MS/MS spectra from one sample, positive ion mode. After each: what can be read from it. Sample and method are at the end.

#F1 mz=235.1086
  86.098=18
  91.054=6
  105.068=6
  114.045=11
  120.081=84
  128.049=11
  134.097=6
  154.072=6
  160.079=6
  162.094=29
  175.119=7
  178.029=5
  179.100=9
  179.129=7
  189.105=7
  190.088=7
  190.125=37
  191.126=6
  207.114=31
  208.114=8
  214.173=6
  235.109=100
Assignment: Ion formula probably C12H15N2O3+. Estimated probability 0.61. Observed at 59 s.
Peaks:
  91.054: C7H7+
  120.081: C8H10N+
  128.049: C9H6N+
  134.097: C9H12N+
  207.114: C11H15N2O2+ (CO lost)
  235.109: precursor

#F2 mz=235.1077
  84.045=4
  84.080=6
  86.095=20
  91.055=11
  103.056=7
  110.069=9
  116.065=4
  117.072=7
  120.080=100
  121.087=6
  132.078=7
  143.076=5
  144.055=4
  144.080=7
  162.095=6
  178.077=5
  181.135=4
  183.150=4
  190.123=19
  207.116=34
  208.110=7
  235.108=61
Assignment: Tentatively CYCLO(-PHE-SER), O=C1NC(Cc2ccccc2)C(=O)NC1CO or a related isomer (C12H14N2O3, [M+H]+). Likely class: Carboxylic acids and derivatives. This scan alone may not settle the call. Estimated probability 0.61. Observed at 59 s.
Peaks:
  84.045: C4H6NO+
  84.080: C5H10N+
  91.055: C7H7+
  120.080: C8H10N+
  144.080: C10H10N+ (C2H5NO3 lost)
  235.108: precursor
Ranked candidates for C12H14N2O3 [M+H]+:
  CYCLO(-PHE-SER), O=C1NC(Cc2ccccc2)C(=O)NC1CO, p=61%
  other, p=39%

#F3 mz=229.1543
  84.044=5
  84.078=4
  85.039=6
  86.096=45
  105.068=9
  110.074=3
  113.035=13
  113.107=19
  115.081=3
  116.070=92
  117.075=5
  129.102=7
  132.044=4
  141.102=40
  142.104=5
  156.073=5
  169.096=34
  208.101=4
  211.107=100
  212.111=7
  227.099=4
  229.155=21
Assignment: Likely formula C11H20N2O3 ([M+H]+, ion C11H21N2O3+). Likely class: Carboxylic acids and derivatives. Estimated probability 0.93. Observed at 59 s.
Peaks:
  84.044: C4H6NO+
  85.039: C3H5N2O+
  86.096: C5H12N+
  105.068: C8H9+
  113.035: C4H5N2O2+
  113.107: C6H13N2+
  116.070: C5H10NO2+
  129.102: C6H13N2O+
  141.102: C7H13N2O+ (C4H8O2 lost)
  169.096: C8H13N2O2+ (C3H8O lost)
  229.155: precursor

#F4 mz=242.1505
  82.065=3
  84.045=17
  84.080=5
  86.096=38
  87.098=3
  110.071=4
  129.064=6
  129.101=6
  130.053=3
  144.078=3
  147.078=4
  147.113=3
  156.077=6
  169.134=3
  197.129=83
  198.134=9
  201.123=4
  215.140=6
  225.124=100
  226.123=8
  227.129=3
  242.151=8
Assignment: Tentatively CC(C)CC1NC(=O)C(CCC(N)=O)NC1=O or a related isomer (C11H19N3O3, [M+H]+). Likely class: Carboxylic acids and derivatives. Estimated probability 0.61. Observed at 57 s.
Peaks:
  84.045: C4H6NO+
  84.080: C5H10N+
  86.096: C5H12N+
  129.064: C5H9N2O2+
  129.101: C6H13N2O+
  147.078: C5H11N2O3+ (C6H9N lost)
  156.077: C6H10N3O2+ (C5H10O lost)
  197.129: C10H17N2O2+ (CH3NO lost)
  215.140: C10H19N2O3+ (HCN lost)
  225.124: C11H17N2O3+ (NH3 lost)
  242.151: precursor
Ranked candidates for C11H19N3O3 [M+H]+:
  CC(C)CC1NC(=O)C(CCC(N)=O)NC1=O, p=61%
  3-(5-butan-2-yl-3,6-dioxopiperazin-2-yl)propanamide, CCC(C)C1NC(=O)C(CCC(N)=O)NC1=O (in silico), p=3%
  other, p=36%

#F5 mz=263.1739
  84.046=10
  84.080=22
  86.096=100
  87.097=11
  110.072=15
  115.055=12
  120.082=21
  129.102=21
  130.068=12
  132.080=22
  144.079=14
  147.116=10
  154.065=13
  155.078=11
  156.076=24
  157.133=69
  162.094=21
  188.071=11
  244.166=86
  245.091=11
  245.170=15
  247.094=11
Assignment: Ion formula probably C15H23N2O2+. This scan alone may not settle the call. Estimated probability 0.71. Observed at 58 s.
Peaks:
  84.046: C4H6NO+
  84.080: C5H10N+
  86.096: C5H12N+
  115.055: C9H7+
  120.082: C8H10N+
  129.102: C6H13N2O+
  132.080: C9H10N+
  144.079: C10H10N+
  147.116: C11H15+
  157.133: C8H17N2O+

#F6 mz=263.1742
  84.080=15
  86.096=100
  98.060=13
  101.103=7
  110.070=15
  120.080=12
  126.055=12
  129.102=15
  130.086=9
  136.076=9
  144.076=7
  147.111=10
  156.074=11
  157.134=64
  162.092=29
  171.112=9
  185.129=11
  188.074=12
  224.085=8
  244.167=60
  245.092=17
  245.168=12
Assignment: Ion formula probably C15H23N2O2+. This scan alone may not settle the call. Estimated probability 0.69. Observed at 58 s.
Peaks:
  84.080: C5H10N+
  86.096: C5H12N+
  98.060: C5H8NO+
  120.080: C8H10N+
  126.055: C6H8NO2+
  129.102: C6H13N2O+
  130.086: C6H12NO2+
  136.076: C8H10NO+
  147.111: C6H15N2O2+
  157.134: C8H17N2O+
  162.092: C10H12NO+
  171.112: C8H15N2O2+ (C7H8 lost)
  185.129: C9H17N2O2+ (C6H6 lost)

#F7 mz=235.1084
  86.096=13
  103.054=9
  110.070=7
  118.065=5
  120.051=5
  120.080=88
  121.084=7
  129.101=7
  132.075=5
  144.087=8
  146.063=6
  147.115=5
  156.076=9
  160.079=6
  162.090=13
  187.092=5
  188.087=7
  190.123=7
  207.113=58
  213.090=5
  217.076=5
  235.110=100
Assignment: Tentatively CYCLO(-PHE-SER), O=C1NC(Cc2ccccc2)C(=O)NC1CO or a related isomer (C12H14N2O3, [M+H]+). Likely class: Carboxylic acids and derivatives. This scan alone may not settle the call. Estimated probability 0.61. Observed at 61 s.
Peaks:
  103.054: C8H7+
  118.065: C8H8N+
  120.080: C8H10N+
  147.115: C11H15+ (CN2O3 lost)
  162.090: C10H12NO+ (C2H3NO2 lost)
  207.113: C11H15N2O2+ (CO lost)
  235.110: precursor
Ranked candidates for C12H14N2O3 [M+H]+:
  CYCLO(-PHE-SER), O=C1NC(Cc2ccccc2)C(=O)NC1CO, p=61%
  other, p=39%

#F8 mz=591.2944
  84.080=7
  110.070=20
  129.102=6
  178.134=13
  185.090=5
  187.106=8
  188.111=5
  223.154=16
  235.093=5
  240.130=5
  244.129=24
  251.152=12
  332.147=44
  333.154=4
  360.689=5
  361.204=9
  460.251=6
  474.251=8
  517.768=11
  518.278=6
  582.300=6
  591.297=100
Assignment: Fragments with one fitting formula: 84.080 C5H10N+. Often a marker: 84.080 (lysine or pipecolate immonium); isomers are possible. Observed at 58 s.

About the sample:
Study organism: Escherichia coli
Mass spectrometer: maXis 4G
Preparation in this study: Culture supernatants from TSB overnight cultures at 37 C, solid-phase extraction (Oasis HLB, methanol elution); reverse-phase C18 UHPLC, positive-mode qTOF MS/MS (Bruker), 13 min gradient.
Extract: solid-phase extraction, methanol eluate
Material: culture supernatant
Medium: tryptic soy broth
Project: AMG Bloom Attack
